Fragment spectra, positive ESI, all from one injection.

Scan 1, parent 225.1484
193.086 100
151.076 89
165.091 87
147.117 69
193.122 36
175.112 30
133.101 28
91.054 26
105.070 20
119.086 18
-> C13H21O3+; most likely C13H20O3 as [M+H]+. No structure assigned. Elutes at 264 s.
Assigned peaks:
  193.122 C12H17O2+ loss of CH4O
  175.112 C12H15O+ loss of CH6O2
  165.091 C10H13O2+ loss of C3H8O
  151.076 C9H11O2+ loss of C4H10O
  147.117 C11H15+ loss of C2H6O3
  133.101 C10H13+ loss of C3H8O3
  119.086 C9H11+
  105.070 C8H9+
  91.054 C7H7+
Candidates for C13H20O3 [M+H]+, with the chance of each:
  Methyl jasmonate, CCC=CCC1C(=O)CCC1CC(=O)OC: 0.13
  other: 0.87

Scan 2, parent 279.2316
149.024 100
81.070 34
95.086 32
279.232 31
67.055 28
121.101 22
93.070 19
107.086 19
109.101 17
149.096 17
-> Ion formula C18H31O2+; adduct and structure open. Class: Fatty Acyls. Elutes at 265 s.
Assigned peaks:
  279.232 precursor
  149.096 C10H13O+
  121.101 C9H13+
  109.101 C8H13+
  107.086 C8H11+
  95.086 C7H11+
  93.070 C7H9+
  81.070 C6H9+
  67.055 C5H7+

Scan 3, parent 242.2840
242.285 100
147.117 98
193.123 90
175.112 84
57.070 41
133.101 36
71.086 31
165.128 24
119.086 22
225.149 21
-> Ion formula C16H36N+; adduct and structure open. Some main peaks are unassigned, so the spectrum may be mixed. Elutes at 265 s.

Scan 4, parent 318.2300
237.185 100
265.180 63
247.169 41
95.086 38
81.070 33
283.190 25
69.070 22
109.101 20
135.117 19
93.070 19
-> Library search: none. No formula scored well. Fragments with one fitting formula: 109.101 C8H13+, 95.086 C7H11+, 93.070 C7H9+, 81.070 C6H9+, 69.070 C5H9+. Elutes at 265 s.

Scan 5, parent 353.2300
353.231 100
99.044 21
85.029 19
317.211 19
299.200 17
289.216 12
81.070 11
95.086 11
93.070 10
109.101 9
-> Tentative composition C20H33O5+. Elutes at 267 s.
Assigned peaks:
  353.231 precursor
  317.211 C20H29O3+ loss of 2 H2O
  299.200 C20H27O2+ loss of 3 H2O
  289.216 C19H29O2+ loss of CH2O2 + H2O
  109.101 C8H13+
  99.044 C5H7O2+
  95.086 C7H11+
  93.070 C7H9+
  85.029 C4H5O2+
  81.070 C6H9+

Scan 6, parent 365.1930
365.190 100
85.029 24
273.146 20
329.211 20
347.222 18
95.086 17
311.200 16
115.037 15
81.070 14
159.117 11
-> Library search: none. No formula scored well. Fragments with one fitting formula: 159.117 C12H15+, 95.086 C7H11+, 85.029 C4H5O2+, 81.070 C6H9+. Elutes at 268 s.

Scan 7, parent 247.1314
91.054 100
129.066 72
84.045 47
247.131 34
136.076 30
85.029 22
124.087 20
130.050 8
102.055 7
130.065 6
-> Tentative composition C15H19O3+. A better scan would help confirm this. Elutes at 268 s.

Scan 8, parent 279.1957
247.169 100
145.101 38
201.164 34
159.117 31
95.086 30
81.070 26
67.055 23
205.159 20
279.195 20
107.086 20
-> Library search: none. No formula scored well. Neutral losses: CH4O to 247.169. Fragments with one fitting formula: 159.117 C12H15+, 145.101 C11H13+, 107.086 C8H11+, 95.086 C7H11+, 81.070 C6H9+, 67.055 C5H7+. Elutes at 268 s.

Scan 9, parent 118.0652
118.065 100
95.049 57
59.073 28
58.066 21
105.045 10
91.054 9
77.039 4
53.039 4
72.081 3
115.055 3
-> Ion formula C8H8N+; adduct and structure open. Elutes at 268 s.

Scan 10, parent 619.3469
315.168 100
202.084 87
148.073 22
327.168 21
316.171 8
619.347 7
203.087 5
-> [M+Na]+ of C33H48N4O6, probably Stercobilinogen, CCC1C(=O)NC(Cc2[nH]c(Cc3[nH]c(CC4NC(=O)C(C)C4CC)c(C)c3CCC(=O)O)c(CCC(=O)O)c2C)C1C. Elutes at 270 s.
Assigned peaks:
  619.347 precursor
  202.084 C10H13NNaO2+
  148.073 C7H11NNaO+
Candidates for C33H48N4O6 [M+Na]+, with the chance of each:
  Stercobilinogen, CCC1C(=O)NC(Cc2[nH]c(Cc3[nH]c(CC4NC(=O)C(C)C4CC)c(C)c3CCC(=O)O)c(CCC(=O)O)c2C)C1C: 0.77
  other: 0.23

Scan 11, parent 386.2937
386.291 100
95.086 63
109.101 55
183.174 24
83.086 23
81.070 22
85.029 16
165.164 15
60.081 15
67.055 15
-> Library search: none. No formula scored well. Fragments with one fitting formula: 165.164 C12H21+, 109.101 C8H13+, 95.086 C7H11+, 85.029 C4H5O2+, 83.086 C6H11+, 81.070 C6H9+, 67.055 C5H7+, 60.081 C3H10N+. Commonly read as 85.029 (the acylcarnitine marker), though other structures fit. Elutes at 271 s.

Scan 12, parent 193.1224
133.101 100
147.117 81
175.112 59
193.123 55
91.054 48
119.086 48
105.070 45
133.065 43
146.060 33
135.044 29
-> [M+H-H2O]+ of C12H18O3; probably Jasmonic acid, CCC=CCC1C(=O)CCC1CC(=O)O or a near isomer. Elutes at 272 s.
Assigned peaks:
  193.123 precursor
  175.112 C12H15O+ loss of H2O
  147.117 C11H15+ loss of CH2O2
  135.044 C8H7O2+ loss of C4H10
  133.101 C10H13+ loss of C2H4O2
  133.065 C9H9O+ loss of C3H8O
  119.086 C9H11+ loss of C3H6O2
  105.070 C8H9+ loss of C4H8O2
  91.054 C7H7+
Candidates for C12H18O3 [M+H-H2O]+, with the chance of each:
  Jasmonic acid, CCC=CCC1C(=O)CCC1CC(=O)O: 0.44
  other: 0.56

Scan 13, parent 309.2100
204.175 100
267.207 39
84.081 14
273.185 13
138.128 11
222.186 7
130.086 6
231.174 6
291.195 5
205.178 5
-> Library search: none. No formula scored well. Fragments with one fitting formula: 138.128 C9H16N+, 84.081 C5H10N+. Elutes at 273 s.

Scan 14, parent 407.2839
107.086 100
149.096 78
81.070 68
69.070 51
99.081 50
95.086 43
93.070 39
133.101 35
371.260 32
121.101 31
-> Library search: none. Formula candidates: C22H39N4OS+, score 0.14. Fragments with one fitting formula: 149.096 C10H13O+, 133.101 C10H13+, 121.101 C9H13+, 107.086 C8H11+, 99.081 C6H11O+, 95.086 C7H11+, 93.070 C7H9+, 81.070 C6H9+, 69.070 C5H9+. Elutes at 274 s.

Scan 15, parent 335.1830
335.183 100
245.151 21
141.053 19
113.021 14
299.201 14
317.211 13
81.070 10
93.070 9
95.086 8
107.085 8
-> C17H28NaO5+; most likely C17H28O5 as [M+Na]+. No structure assigned. Elutes at 274 s.
Assigned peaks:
  335.183 precursor
  245.151 C14H22NaO2+ loss of C3H6O3
  141.053 C5H10NaO3+
  113.021 C3H6NaO3+
  107.085 C8H11+
  95.086 C7H11+
  93.070 C7H9+
  81.070 C6H9+

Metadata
Organism: Homo sapiens
Instrument: Q Exactive
Run details: material: urine; method: C18 positive ESI, Q Exactive; clinical group: healthy; extract: methanol
Dataset: Amerindians UrbanizationGradient
